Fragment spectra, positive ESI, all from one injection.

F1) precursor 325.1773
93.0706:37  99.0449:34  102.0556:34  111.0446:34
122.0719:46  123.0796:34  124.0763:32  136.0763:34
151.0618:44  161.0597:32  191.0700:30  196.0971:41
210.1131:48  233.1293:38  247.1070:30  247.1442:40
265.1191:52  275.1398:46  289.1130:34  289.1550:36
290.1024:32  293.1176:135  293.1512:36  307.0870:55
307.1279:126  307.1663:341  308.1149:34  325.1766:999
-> Losses from the precursor: CH4O to 293.1512. Fragments with one fitting formula: 136.0763 C8H10NO+, 124.0763 C7H10NO+, 122.0719 C6H8N3+, 111.0446 C6H7O2+, 102.0556 C4H8NO2+, 99.0449 C5H7O2+, 93.0706 C7H9+. Eluted at 156 s.

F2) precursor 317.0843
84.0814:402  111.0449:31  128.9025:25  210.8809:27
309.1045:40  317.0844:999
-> Fragments with one fitting formula: 111.0449 C6H7O2+, 84.0814 C5H10N+. Possible markers: 84.0814 (lysine or pipecolate immonium). Eluted at 108 s.

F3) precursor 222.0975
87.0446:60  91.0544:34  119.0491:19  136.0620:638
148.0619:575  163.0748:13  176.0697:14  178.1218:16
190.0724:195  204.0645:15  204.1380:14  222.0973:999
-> Losses from the precursor: CH4O to 190.0724. Fragments with one fitting formula: 87.0446 C4H7O2+. Eluted at 81 s.

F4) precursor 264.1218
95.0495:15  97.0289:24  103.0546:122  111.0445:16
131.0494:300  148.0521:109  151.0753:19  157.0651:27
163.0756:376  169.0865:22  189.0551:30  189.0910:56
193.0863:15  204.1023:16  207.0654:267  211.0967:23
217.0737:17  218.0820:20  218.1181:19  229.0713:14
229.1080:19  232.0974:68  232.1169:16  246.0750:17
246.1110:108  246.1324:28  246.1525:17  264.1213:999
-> Losses from the precursor: CH4O to 232.0974, C2H5NO2 to 189.0910. Fragments with one fitting formula: 103.0546 C8H7+, 97.0289 C5H5O2+. Eluted at 153 s.

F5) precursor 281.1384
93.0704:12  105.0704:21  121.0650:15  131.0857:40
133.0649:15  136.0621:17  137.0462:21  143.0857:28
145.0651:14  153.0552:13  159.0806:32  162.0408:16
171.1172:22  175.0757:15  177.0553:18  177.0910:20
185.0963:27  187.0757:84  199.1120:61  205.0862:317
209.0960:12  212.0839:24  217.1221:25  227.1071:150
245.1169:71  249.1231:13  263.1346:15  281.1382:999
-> Losses from the precursor: 3 H2O to 227.1071. Ion C15H21O5+, likely [M+H]+ of C15H20O5; structure open. (p = 0.82). Eluted at 162 s.

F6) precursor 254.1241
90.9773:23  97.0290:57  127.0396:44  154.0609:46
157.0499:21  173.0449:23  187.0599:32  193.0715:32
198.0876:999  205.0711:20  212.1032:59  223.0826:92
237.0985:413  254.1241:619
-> Losses from the precursor: NH3 to 237.0985. Eluted at 52 s.

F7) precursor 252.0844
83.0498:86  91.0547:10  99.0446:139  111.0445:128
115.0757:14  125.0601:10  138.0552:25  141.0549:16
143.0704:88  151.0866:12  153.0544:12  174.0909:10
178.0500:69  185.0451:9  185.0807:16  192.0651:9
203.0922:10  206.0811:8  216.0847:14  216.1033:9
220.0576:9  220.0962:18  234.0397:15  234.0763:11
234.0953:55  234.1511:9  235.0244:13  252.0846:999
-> Ion C10H15NNaO5+, likely [M+Na]+ of C10H15NO5; structure open. Likely class: Carboxylic acids and derivatives. This ion alone may not settle the call. (p = 0.78). Eluted at 150 s.

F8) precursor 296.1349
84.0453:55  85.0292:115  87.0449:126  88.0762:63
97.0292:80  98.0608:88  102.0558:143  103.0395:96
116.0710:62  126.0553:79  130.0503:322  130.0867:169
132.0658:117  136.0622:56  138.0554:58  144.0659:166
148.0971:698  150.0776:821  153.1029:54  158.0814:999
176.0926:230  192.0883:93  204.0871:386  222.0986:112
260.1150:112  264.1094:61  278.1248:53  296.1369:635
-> Losses from the precursor: 2 H2O to 260.1150, C6H10O4 to 150.0776. Tentative composition C11H22NO8+. (p = 0.58). Eluted at 39 s.

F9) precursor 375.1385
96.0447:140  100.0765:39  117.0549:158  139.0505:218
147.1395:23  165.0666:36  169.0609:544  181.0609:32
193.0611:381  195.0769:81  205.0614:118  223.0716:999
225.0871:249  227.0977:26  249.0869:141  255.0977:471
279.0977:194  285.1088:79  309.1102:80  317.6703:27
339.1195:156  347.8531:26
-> Losses from the precursor: 2 H2O to 339.1195. Fragments with one fitting formula: 169.0609 C7H9N2O3+, 139.0505 C6H7N2O2+, 117.0549 C5H9O3+, 96.0447 C5H6NO+. Ranked ion formulas (unconfirmed): C15H23N2O9+ (91% of fragment height). Eluted at 133 s.

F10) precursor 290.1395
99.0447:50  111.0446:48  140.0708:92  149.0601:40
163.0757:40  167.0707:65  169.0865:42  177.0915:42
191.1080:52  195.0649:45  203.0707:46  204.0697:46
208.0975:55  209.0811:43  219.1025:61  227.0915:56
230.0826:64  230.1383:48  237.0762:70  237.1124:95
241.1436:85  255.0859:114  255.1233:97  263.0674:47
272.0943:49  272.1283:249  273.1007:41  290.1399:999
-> Fragments with one fitting formula: 111.0446 C6H7O2+, 99.0447 C5H7O2+. Eluted at 161 s.

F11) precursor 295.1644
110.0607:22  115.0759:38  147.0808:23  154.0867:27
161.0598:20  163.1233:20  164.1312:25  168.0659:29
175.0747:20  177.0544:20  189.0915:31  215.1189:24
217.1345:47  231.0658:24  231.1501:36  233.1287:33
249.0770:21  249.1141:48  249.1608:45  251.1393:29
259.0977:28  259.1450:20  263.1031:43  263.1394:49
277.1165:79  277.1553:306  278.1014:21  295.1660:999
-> Losses from the precursor: H2O to 277.1553, CH4O to 263.1394, CH2O2 to 249.1608, CH2O2 + H2O to 231.1501. Fragments with one fitting formula: 163.1233 C10H15N2+, 154.0867 C8H12NO2+, 115.0759 C6H11O2+, 110.0607 C6H8NO+. Ranked ion formulas (unconfirmed): C15H23N2O4+ (80% of fragment height). The first would be C15H22N2O4 as [M+H]+. Eluted at 160 s.

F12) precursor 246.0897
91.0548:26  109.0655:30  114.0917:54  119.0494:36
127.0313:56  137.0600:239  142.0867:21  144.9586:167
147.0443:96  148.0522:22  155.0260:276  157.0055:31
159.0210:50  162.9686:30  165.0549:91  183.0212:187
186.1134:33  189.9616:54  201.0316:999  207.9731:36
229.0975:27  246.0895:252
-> Losses from the precursor: C2H7N to 201.0316, C3H9NO2 to 155.0260. Fragments with one fitting formula: 114.0917 C6H12NO+. Ranked ion formulas (unconfirmed): C10H17NO4P+ (80% of fragment height). Eluted at 56 s.

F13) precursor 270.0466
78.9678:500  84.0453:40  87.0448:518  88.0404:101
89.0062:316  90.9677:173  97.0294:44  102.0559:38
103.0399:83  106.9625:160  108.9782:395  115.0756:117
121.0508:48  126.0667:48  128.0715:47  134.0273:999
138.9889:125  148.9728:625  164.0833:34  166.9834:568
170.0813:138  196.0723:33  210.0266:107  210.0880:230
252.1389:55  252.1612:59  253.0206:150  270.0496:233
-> Losses from the precursor: NH3 to 253.0206, C2H4O2 to 210.0266. Ranked ion formulas (unconfirmed): C8H16NO5S2+ (88% of fragment height). The first would be C8H15NO5S2 as [M+H]+. Eluted at 58 s.

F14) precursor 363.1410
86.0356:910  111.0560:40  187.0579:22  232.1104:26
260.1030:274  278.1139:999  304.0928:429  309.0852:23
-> No annotation. Eluted at 78 s.

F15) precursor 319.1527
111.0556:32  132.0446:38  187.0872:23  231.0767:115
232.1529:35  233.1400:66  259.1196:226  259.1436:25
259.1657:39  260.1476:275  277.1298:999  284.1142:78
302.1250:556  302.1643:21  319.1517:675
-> Tentative composition C14H19N6O3+. (p = 0.77). Eluted at 156 s.

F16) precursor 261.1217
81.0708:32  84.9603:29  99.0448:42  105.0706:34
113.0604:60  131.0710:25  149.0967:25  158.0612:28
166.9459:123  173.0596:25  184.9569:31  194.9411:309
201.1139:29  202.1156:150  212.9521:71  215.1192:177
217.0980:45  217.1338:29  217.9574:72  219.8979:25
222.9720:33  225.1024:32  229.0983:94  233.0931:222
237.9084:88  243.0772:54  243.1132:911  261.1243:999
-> Losses from the precursor: H2O to 243.1132. Fragments with one fitting formula: 113.0604 C6H9O2+. Eluted at 158 s.

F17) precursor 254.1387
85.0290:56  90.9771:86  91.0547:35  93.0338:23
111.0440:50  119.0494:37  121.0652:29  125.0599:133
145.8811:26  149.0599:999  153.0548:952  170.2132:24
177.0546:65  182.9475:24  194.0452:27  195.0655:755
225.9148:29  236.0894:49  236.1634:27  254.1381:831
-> Losses from the precursor: C3H9N to 195.0655. Fragments with one fitting formula: 85.0290 C4H5O2+. Ranked ion formulas (unconfirmed): C13H20NO4+ (72% of fragment height). Eluted at 81 s.

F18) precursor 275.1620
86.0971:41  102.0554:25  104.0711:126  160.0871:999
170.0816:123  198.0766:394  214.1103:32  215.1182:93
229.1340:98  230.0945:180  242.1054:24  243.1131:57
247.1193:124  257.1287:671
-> Fragments with one fitting formula: 160.0871 C9H10N3+, 104.0711 C4H10NO2+. Eluted at 151 s.

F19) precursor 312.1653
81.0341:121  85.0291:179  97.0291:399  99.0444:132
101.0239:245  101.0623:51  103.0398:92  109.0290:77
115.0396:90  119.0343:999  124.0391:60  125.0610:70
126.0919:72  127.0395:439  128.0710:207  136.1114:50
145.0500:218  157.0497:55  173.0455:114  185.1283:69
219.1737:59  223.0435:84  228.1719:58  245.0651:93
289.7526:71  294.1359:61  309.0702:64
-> Tentative composition C12H26NO8+. (p = 0.60). Eluted at 66 s.

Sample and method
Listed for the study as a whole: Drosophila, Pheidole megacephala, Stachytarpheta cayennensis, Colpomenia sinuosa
Instrument: Q Exactive
Latitude and longitude as deposited: 21.63 N, 158.05 W
Method: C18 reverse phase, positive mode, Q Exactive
Extract: methanol (100%)
Material: seawater dissolved organic matter
Dataset: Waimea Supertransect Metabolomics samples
